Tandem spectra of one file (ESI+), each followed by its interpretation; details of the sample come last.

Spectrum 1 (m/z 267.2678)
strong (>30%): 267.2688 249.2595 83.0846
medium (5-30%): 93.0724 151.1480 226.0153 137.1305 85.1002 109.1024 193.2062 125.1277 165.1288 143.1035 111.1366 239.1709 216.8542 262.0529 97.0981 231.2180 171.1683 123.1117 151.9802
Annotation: Ion formula C18H35O+; adduct and structure open. Elutes at 422 s.

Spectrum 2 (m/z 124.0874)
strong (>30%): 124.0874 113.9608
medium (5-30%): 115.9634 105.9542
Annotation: Ion formula probably C6H10N3+. This scan alone may not settle the call. Elutes at 426 s.

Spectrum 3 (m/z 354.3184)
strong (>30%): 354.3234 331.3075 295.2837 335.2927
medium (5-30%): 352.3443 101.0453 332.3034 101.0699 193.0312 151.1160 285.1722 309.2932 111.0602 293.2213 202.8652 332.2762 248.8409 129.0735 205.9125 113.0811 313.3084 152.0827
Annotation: Fragments with one fitting formula: 113.0811 C4H9N4+, 101.0699 C4H9N2O+. Elutes at 419 s.

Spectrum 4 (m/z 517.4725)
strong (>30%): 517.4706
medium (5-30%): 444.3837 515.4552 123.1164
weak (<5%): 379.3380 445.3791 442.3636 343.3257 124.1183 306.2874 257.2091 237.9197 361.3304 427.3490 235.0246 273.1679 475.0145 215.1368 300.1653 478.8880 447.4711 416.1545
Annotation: Ranked ion formulas (unconfirmed): C33H61N2O2+, score 0.13. Fragments with one fitting formula: 123.1164 C9H15+. Elutes at 439 s.

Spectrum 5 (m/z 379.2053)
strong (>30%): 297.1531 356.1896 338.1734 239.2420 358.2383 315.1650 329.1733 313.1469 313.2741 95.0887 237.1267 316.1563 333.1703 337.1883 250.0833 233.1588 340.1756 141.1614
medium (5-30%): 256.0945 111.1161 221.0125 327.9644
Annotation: Fragments with one fitting formula: 111.1161 C8H15+. Elutes at 430 s.

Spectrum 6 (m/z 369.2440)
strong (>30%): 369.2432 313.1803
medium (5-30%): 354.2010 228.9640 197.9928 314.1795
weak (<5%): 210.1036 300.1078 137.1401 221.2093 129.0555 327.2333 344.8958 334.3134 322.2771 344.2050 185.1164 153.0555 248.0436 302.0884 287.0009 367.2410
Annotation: Ion C19H38NaO3S+, likely [M+Na]+ of C19H38O3S; structure open. Another ion of the same compound would help confirm this. (p = 0.85). Elutes at 422 s.
Peak formulas, by exact mass: 327.2333 = C17H36NaO2S+; 313.1803 = C15H30NaO3S+; 185.1164 = C10H17O3+; 129.0555 = C6H9O3+

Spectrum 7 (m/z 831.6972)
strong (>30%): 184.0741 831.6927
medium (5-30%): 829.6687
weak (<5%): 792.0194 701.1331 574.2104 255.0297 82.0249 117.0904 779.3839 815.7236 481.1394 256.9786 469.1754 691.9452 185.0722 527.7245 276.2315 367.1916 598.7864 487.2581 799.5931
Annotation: Likely the lipid SM 42:1;O3 (C47H95N2O7P, [M+H]+). (p = 0.74). Elutes at 442 s.
Peak formulas, by exact mass: 831.6927 = precursor; 184.0741 = C5H15NO4P+

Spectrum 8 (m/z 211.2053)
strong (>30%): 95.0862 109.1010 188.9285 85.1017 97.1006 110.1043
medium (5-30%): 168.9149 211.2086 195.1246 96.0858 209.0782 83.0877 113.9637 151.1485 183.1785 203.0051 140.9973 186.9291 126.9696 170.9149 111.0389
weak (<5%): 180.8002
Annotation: [M+H]+ of C14H26O; probably 7E-Tetradecen-2-one, CCCCCCC=CCCCCC(C)=O or a near isomer. Some main peaks are unassigned, so the spectrum may be mixed. Elutes at 416 s.

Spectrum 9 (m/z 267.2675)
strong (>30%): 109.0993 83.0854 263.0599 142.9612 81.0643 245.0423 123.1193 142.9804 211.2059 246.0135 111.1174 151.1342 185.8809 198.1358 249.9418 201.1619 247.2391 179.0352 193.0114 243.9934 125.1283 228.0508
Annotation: Fragments with one fitting formula: 111.1174 C8H15+, 83.0854 C6H11+. Elutes at 420 s.

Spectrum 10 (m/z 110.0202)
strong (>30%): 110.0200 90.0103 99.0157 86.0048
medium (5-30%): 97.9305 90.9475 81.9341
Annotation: Likely magnesium adduct ion: MgC2H7O2Na+. This scan alone may not settle the call. (p = 0.79). Elutes at 431 s.

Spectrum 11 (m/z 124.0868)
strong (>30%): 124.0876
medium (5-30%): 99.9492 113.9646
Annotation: Ion formula probably C6H10N3+. This scan alone may not settle the call. Elutes at 441 s.

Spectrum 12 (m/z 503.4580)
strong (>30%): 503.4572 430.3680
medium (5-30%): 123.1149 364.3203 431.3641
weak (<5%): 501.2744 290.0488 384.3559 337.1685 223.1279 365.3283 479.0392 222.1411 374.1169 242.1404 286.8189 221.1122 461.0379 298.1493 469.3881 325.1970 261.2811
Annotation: Ranked ion formulas (unconfirmed): C32H59N2O2+, score 0.23. Elutes at 433 s.

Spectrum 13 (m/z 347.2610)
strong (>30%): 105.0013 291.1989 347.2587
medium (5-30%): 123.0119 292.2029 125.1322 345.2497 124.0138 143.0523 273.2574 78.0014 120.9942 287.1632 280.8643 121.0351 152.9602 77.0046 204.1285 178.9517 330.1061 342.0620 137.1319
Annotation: Ion formula probably C19H39O3S+. This scan alone may not settle the call. (p = 0.72). Elutes at 422 s.
Peak formulas, by exact mass: 347.2587 = precursor; 291.1989 = C15H31O3S+; 143.0523 = C7H11OS+; 137.1319 = C10H17+; 125.1322 = C9H17+; 123.0119 = C3H7O3S+; 120.9942 = C3H5O3S+; 105.0013 = C3H5O2S+; 77.0046 = C2H5OS+

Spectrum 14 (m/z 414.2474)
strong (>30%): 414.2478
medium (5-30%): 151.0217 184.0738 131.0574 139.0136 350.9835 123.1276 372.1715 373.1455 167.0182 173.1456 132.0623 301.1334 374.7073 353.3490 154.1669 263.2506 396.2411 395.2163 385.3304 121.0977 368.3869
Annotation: Fragments with one fitting formula: 139.0136 C5H3N2O3+. Elutes at 441 s.

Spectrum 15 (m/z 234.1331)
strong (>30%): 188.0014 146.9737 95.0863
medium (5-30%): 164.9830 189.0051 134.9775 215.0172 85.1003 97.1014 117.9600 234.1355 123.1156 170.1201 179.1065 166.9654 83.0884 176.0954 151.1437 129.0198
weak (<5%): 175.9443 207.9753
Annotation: Fragments with one fitting formula: 97.1014 C7H13+, 95.0863 C7H11+, 85.1003 C6H13+. Elutes at 431 s.

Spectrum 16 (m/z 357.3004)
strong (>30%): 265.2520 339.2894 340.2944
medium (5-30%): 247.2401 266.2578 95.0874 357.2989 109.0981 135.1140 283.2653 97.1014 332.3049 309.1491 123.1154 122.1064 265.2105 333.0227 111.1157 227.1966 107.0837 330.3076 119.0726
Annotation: Ion C21H41O4+, likely [M+H]+ of C21H40O4; structure open. This scan alone may not settle the call. (p = 0.72). Elutes at 437 s.
Peak formulas, by exact mass: 357.2989 = precursor; 339.2894 = C21H39O3+; 265.2520 = C18H33O+; 247.2401 = C18H31+; 111.1157 = C8H15+; 97.1014 = C7H13+

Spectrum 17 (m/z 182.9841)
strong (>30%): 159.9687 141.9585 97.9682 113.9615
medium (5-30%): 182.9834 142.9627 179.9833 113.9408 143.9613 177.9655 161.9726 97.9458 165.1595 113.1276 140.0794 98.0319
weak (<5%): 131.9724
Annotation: Likely inorganic or metal-containing ion. (p = 0.80). Elutes at 438 s.

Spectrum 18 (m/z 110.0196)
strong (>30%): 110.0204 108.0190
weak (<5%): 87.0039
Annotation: Likely magnesium adduct ion: MgC2H7O2Na+. This scan alone may not settle the call. (p = 0.79). Elutes at 432 s.

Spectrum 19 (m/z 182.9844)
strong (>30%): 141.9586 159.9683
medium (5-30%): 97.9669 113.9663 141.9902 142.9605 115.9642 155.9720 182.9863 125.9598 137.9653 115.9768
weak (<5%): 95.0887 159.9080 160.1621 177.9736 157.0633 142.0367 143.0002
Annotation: Likely inorganic or metal-containing ion. (p = 0.80). Elutes at 439 s.

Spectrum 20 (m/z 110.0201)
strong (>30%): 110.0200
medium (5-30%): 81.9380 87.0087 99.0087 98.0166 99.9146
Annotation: Likely magnesium adduct ion: MgC2H7O2Na+. This scan alone may not settle the call. (p = 0.76). Elutes at 429 s.

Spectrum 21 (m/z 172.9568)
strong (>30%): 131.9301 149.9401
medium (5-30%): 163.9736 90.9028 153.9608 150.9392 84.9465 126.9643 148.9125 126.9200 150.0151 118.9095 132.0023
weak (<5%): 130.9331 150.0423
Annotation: Likely inorganic or metal-containing ion. (p = 0.80). Elutes at 427 s.

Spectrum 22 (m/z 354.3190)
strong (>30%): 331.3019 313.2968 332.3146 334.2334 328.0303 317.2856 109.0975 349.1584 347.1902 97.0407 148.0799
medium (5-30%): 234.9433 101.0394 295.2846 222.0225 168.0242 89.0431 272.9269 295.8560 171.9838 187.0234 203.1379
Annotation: Fragments with one fitting formula: 101.0394 C8H5+, 97.0407 C4H5N2O+. Elutes at 424 s.

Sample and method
Organism or sample type: Homo sapiens
Acquired on: maXis
Method: C18 reverse phase, ESI positive, maXis
Clinical group: severe dental caries
Dentition stage: Mixed
Material: saliva
Extract: methanol-water (4:1)
Dataset: Children Saliva
